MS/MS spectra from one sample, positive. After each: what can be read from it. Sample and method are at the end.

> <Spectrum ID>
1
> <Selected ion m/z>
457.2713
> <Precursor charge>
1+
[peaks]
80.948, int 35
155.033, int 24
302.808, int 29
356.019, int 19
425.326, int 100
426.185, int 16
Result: Composition C26H42KO4+; not identified further. Another ion of the same compound would help confirm this. It comes off at 1037 s. Energy setting: 32.

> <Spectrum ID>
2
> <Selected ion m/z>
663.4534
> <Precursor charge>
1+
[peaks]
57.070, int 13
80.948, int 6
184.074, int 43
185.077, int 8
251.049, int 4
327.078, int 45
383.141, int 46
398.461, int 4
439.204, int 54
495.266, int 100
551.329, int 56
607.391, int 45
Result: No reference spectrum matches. Candidate ion formulas, none certain: C42H64O4P+ (score 0.70, explains 89%). If right, neutral C42H63O4P, [M+H]+. If C42H64O4P+: fragments: 607.391 C38H56O4P+, 551.329 C34H48O4P+, 495.266 C30H40O4P+, 439.204 C26H32O4P+, 383.141 C22H24O4P+, 327.078 C18H16O4P+, 57.070 C4H9+. Neutral losses: C4H8 to 607.391. It comes off at 1037 s. Energy setting: 32.

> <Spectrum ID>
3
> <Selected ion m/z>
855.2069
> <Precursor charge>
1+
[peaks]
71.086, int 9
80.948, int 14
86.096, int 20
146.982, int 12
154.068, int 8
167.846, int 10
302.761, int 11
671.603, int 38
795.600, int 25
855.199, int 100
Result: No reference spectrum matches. Formula: undetermined. Fragments with one fitting formula: 86.096 C5H12N+, 71.086 C5H11+. It comes off at 1034 s. Energy setting: 32.

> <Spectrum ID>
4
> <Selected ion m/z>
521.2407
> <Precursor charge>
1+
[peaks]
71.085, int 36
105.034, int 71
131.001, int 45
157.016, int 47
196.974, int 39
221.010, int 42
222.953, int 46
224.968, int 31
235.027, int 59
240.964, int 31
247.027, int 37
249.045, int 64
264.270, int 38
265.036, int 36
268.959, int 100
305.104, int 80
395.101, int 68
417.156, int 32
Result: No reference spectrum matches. Formula: undetermined. Fragments with one fitting formula: 71.085 C5H11+. It comes off at 1035 s. Energy setting: 32.

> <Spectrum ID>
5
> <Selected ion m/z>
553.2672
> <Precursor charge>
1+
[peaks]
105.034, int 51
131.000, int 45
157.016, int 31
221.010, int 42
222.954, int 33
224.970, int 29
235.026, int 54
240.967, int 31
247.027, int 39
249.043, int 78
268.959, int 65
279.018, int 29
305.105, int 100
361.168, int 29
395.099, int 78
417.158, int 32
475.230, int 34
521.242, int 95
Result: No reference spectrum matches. Formula: undetermined. Neutral losses: CH4O to 521.242. The spectrum may be mixed. It comes off at 1037 s. Energy setting: 32.

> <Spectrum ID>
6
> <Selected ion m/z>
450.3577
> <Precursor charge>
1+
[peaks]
57.070, int 24 "C4H9+"
71.086, int 51 "C5H11+"
80.948, int 19
85.102, int 30 "C6H13+"
149.024, int 100 "C8H5O3+"
203.883, int 13
291.802, int 10
302.786, int 13
303.809, int 9
Result: Likely formula C27H44O4 ([M+NH4]+, ion C27H48NO4+). It comes off at 1037 s. Energy setting: 32.
Possible structures for C27H44O4 [M+NH4]+ (probability): CC(C)CCCCCCCOC(=O)c1ccccc1C(=O)OCCCCCCC(C)C 11% | none of these 89%

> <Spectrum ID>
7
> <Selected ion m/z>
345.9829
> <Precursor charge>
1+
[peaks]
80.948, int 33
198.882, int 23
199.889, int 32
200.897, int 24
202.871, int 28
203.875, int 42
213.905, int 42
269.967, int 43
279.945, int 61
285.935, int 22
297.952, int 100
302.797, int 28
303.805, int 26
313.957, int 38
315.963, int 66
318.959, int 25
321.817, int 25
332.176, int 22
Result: Reads as inorganic or metal-containing ion. The spectrum may be mixed. It comes off at 1038 s. Energy setting: 32.

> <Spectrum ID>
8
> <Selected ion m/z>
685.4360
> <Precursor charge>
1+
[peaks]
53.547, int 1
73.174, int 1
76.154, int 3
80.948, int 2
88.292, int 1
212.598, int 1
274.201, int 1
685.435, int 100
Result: Composition C42H63NaO4P+; not identified further. Another ion of the same compound would help confirm this. It comes off at 1039 s. Energy setting: 32.

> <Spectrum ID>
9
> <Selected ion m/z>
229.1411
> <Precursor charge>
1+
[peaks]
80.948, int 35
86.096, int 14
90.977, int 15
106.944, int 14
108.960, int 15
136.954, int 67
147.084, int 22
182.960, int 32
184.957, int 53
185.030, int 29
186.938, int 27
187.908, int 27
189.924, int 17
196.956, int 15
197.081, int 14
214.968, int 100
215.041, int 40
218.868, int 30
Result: Reads as inorganic or metal-containing ion. The spectrum may be mixed. It comes off at 1039 s. Energy setting: 32.

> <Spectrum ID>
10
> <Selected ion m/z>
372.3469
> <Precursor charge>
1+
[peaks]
80.948, int 7
86.096, int 4
90.977, int 7
100.112, int 4 "C6H14N+"
202.872, int 5
203.876, int 9
219.871, int 6
221.886, int 5
283.263, int 100 "C18H35O2+"
283.332, int 5
293.927, int 5
302.825, int 4
305.941, int 13
311.934, int 9
323.951, int 18
337.965, int 4
340.185, int 6
372.350, int 34 "C22H46NO3+ (precursor)"
Result: Ion formula probably C22H46NO3+. It comes off at 1037 s. Energy setting: 32.

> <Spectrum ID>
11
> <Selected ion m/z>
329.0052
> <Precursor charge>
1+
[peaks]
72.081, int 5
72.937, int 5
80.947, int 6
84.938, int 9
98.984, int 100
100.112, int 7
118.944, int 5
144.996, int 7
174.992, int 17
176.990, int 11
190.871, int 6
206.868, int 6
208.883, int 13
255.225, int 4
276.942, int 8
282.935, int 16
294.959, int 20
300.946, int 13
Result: Reads as inorganic or metal-containing ion. The spectrum may be mixed. It comes off at 1036 s. Energy setting: 32.

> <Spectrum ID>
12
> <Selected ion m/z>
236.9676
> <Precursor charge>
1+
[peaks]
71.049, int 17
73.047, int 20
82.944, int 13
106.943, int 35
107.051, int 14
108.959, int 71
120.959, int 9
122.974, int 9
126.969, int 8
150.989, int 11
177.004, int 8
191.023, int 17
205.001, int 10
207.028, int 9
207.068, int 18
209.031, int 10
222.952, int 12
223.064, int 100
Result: Likely iron adduct ion: FeC4H6N4O3Na+. The spectrum may be mixed. It comes off at 1035 s. Energy setting: 32.

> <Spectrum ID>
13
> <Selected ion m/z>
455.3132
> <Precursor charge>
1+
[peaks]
113.838, int 1
171.005, int 1
302.763, int 1
315.156, int 2 "C17H24NaO4+"
329.172, int 2 "C18H26NaO4+"
455.313, int 100 "C27H44NaO4+ (precursor)"
Result: Tentatively 1-O-decyl 2-O-(7-methyloctyl) benzene-1,2-dicarboxylate, CCCCCCCCCCOC(=O)c1ccccc1C(=O)OCCCCCCC(C)C or a related isomer (C27H44O4, [M+Na]+). It comes off at 1040 s. Energy setting: 32.
Possible structures for C27H44O4 [M+Na]+ (probability): 2-O-decyl 1-O-nonyl benzene-1,2-dicarboxylate, CCCCCCCCCCOC(=O)c1ccccc1C(=O)OCCCCCCCCC 29% | CC(C)CCCCCCCOC(=O)c1ccccc1C(=O)OCCCCCCC(C)C 9% | 2-O-(8-methylnonyl) 1-O-nonyl benzene-1,2-dicarboxylate, CCCCCCCCCOC(=O)c1ccccc1C(=O)OCCCCCCCC(C)C 8% | 1-O-decyl 2-O-(7-methyloctyl) benzene-1,2-dicarboxylate, CCCCCCCCCCOC(=O)c1ccccc1C(=O)OCCCCCCC(C)C 5% | none of these 49%

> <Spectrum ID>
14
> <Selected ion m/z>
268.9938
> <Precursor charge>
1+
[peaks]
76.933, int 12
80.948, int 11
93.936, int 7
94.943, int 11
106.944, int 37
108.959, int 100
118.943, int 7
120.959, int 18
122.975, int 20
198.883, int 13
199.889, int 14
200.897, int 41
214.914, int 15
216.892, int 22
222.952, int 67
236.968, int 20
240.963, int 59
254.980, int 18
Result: Reads as inorganic or metal-containing ion. It comes off at 1040 s. Energy setting: 32.

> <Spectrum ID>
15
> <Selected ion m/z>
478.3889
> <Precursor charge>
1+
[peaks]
60.081, int 100 "C3H10N+"
76.958, int 6
80.948, int 16
90.977, int 7
168.194, int 6
302.783, int 14
337.752, int 7
Result: Ion formula probably C29H52NO4+. This scan alone may not settle the call. It comes off at 1037 s. Energy setting: 32.

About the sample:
Species: Homo sapiens
MS platform: Thermo Q Exactive HF-X Orbitrap
Birth outcome: Not-live birth
Material: seminal plasma
Clinical group: normal semen quality
Sample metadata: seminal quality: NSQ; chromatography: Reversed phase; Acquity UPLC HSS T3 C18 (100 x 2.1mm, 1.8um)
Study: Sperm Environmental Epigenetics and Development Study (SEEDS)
